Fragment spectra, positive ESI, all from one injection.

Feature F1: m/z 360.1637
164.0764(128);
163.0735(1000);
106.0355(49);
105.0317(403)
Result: Ion formula probably C16H26NO8+. This scan alone may not settle the call. It comes off at 0.9 min.
Annotated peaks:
  163.0735 C10H11O2+
  105.0317 C7H5O+

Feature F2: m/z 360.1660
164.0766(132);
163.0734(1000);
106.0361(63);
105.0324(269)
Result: Ion formula probably C16H26NO8+. This scan alone may not settle the call. It comes off at 1.4 min.
Annotated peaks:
  163.0734 C10H11O2+
  105.0324 C7H5O+

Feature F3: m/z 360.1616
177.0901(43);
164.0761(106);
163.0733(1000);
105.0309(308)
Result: Likely formula C16H22O8 ([M+NH4]+, ion C16H26NO8+). This scan alone may not settle the call. It comes off at 1.5 min.
Annotated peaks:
  177.0901 C11H13O2+
  163.0733 C10H11O2+

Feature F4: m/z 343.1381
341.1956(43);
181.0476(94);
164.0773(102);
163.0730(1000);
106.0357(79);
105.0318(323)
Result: Ion formula probably C17H19N4O4+. This scan alone may not settle the call. It comes off at 2.7 min.
Annotated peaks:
  181.0476 C9H9O4+
  105.0318 C7H5O+

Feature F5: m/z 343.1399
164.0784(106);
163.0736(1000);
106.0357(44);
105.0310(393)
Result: Ion formula probably C16H23O8+. This ion alone may not settle the call. It comes off at 4.4 min.
Annotated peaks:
  163.0736 C10H11O2+
  105.0310 C7H5O+

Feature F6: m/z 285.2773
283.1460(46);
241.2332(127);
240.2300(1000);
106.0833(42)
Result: Ion formula probably C18H37O2+. This scan alone may not settle the call. It comes off at 4.5 min.

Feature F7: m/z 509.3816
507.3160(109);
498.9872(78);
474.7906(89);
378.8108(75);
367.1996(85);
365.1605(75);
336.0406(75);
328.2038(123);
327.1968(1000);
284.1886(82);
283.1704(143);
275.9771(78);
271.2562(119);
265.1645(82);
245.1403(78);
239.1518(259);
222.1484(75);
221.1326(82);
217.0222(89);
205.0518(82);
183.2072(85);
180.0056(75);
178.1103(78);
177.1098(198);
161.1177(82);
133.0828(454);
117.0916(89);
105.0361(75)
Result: Ion formula probably C30H53O6+. This scan alone may not settle the call. Some main peaks are unassigned, so the spectrum may be mixed. It comes off at 6.9 min.

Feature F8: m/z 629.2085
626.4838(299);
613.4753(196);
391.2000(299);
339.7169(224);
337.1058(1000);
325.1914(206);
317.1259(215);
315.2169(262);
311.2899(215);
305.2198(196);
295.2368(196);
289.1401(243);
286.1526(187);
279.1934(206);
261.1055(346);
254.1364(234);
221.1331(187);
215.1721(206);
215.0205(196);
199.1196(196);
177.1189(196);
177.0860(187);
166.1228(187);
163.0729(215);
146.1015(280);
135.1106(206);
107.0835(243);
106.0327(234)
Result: Ion formula probably C26H38NaO16+. This ion alone may not settle the call. It comes off at 6.9 min.
Annotated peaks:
  315.2169 C17H31O5+
  261.1055 C13H18NaO4+
  221.1331 C17H17+
  177.0860 C9H14NaO2+

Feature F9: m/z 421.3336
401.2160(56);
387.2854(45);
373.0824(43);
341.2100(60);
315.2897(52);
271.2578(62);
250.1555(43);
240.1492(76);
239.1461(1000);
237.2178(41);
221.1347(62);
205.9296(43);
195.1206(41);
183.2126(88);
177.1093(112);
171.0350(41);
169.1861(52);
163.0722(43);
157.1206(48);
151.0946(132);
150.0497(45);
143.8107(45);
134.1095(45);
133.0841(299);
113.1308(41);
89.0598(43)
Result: Ion formula probably C26H45O4+. This scan alone may not settle the call. Some main peaks are unassigned, so the spectrum may be mixed. It comes off at 6.9 min.

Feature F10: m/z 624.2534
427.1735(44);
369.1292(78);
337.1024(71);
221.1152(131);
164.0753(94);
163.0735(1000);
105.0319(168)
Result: Ion formula probably C26H42NO16+. This scan alone may not settle the call. It comes off at 7.0 min.
Annotated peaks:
  337.1024 C20H17O5+
  221.1152 C13H17O3+
  163.0735 C10H11O2+
  105.0319 C7H5O+

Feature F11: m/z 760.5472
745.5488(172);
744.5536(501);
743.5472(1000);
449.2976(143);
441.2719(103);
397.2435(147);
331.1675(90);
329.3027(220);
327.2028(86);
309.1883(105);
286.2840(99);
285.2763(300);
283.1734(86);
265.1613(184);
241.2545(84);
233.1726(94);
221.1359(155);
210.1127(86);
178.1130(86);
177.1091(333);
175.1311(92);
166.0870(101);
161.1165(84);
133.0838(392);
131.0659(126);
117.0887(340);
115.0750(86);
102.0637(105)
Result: Ion formula probably C37H78NO14+. It comes off at 7.2 min.
Chance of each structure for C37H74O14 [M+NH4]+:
  CCCCCCCCCCCCC(=O)OCCOCCOCCOCCOCCOCCOCCOCCOCCOCCOCCOCCO (in silico): 4%
  CCCCCCCCCCCCCCOCCOCCOCCOCCOCCOCCOCCOCCOCCOCCOCCOC(=O)O (in silico): 4%
  CCCCCCCCCCCCCOCCOCCOCCOCCOCCOCCOCCOCCOCCOCCOCCOCC(=O)O: 4%
  CCCCCCCCCCCCOCCOCCOCCOCCOCCOCCOCCOCCOCCOCCOCCOCCC(=O)O: 4%
  something else: 84%
Annotated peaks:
  441.2719 C20H41O10+
  397.2435 C18H37O9+
  331.1675 C23H23O2+
  329.3027 C20H41O3+
  309.1883 C14H29O7+
  285.2763 C18H37O2+
  283.1734 C12H27O7+
  265.1613 C12H25O6+
  233.1726 C12H25O4+
  221.1359 C10H21O5+
  210.1127 C11H16NO3+
  177.1091 C8H17O4+
  175.1311 C9H19O3+
  166.0870 C9H12NO2+
  161.1165 C8H17O3+
  133.0838 C6H13O3+
  117.0887 C6H13O2+
  115.0750 C6H11O2+

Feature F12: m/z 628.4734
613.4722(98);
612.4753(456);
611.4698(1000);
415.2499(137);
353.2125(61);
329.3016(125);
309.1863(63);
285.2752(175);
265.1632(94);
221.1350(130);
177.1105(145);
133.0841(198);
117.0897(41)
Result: [M+H]+ of C34H65N3O5S; a weak lead is Squalamine, CC(C)C(CCC(C)C1CCC2C3C(O)CC4CC(NCCCNCCCCN)CCC4(C)C3CCC12C)OS(=O)(=O)O or something close to it. It comes off at 7.3 min.
Chance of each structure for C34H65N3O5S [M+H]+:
  Squalamine, CC(C)C(CCC(C)C1CCC2C3C(O)CC4CC(NCCCNCCCCN)CCC4(C)C3CCC12C)OS(=O)(=O)O: 37%
  something else: 63%
Annotated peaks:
  415.2499 C22H39O5S+
  329.3016 C20H41O3+
  285.2752 C18H37O2+
  265.1632 C16H25OS+
  117.0897 C6H13O2+

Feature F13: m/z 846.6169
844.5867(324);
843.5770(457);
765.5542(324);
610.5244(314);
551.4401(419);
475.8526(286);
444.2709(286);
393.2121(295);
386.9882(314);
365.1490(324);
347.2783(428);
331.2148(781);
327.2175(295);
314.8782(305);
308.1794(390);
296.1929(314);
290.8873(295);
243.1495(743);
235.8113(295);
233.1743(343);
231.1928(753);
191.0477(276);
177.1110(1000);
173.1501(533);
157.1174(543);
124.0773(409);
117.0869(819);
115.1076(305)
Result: Ion formula probably C46H89NO10P+. This scan alone may not settle the call. It comes off at 7.6 min.
Annotated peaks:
  765.5542 C41H82O10P+ (C5H7N lost)
  610.5244 C37H73NO3P+
  551.4401 C30H64O6P+
  347.2783 C19H39O5+
  233.1743 C12H25O4+
  231.1928 C13H27O3+

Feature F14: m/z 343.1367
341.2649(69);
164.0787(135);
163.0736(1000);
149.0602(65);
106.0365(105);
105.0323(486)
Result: Ion formula probably C16H23O8+. It comes off at 7.9 min.
Chance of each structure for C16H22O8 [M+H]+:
  O=C(OCCCOC1OC(CO)C(O)C(O)C1O)c1ccccc1 (in silico): 10%
  something else: 90%
Annotated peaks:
  163.0736 C10H11O2+
  149.0602 C9H9O2+
  105.0323 C7H5O+

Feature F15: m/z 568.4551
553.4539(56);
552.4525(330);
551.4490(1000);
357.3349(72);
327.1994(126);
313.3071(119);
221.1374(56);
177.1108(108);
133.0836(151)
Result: Ion formula probably C33H62NO6+. This spectrum alone may not be enough to confirm it. It comes off at 8.0 min.
Annotated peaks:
  357.3349 C22H45O3+
  313.3071 C20H41O2+

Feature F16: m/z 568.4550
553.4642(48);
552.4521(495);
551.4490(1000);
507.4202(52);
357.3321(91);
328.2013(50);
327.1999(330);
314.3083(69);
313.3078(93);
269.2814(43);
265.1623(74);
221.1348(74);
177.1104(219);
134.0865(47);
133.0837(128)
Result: Ion formula probably C33H62NO6+. This spectrum alone may not be enough to confirm it. It comes off at 8.0 min.
Annotated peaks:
  357.3321 C22H45O3+
  313.3078 C20H41O2+
  269.2814 C18H37O+
  265.1623 C12H25O6+
  221.1348 C10H21O5+

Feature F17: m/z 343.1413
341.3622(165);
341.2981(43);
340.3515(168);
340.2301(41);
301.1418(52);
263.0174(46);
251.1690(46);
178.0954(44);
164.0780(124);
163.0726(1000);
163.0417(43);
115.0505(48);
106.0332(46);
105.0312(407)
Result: Ion formula probably C16H23O8+. This scan alone may not settle the call. It comes off at 8.7 min.
Annotated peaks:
  163.0726 C10H11O2+
  105.0312 C7H5O+

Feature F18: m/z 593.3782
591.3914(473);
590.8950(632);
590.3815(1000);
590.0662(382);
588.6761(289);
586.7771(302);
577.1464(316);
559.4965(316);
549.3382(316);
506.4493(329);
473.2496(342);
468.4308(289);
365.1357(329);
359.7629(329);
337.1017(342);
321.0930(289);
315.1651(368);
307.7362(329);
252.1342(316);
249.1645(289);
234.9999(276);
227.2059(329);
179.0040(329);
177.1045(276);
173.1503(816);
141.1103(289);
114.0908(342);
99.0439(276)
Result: Ion formula probably C32H58KO7+. This ion alone may not settle the call. It comes off at 8.7 min.

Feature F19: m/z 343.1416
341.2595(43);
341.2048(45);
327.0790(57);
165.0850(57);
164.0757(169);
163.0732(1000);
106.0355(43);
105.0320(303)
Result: Ion formula probably C16H23O8+. This scan alone may not settle the call. It comes off at 8.7 min.
Annotated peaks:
  163.0732 C10H11O2+
  105.0320 C7H5O+

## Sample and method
Sample origin: Homo sapiens
Acquired on: maXis
Preparation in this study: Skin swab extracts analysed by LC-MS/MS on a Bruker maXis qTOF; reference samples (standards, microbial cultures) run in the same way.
Material: skin swab
Data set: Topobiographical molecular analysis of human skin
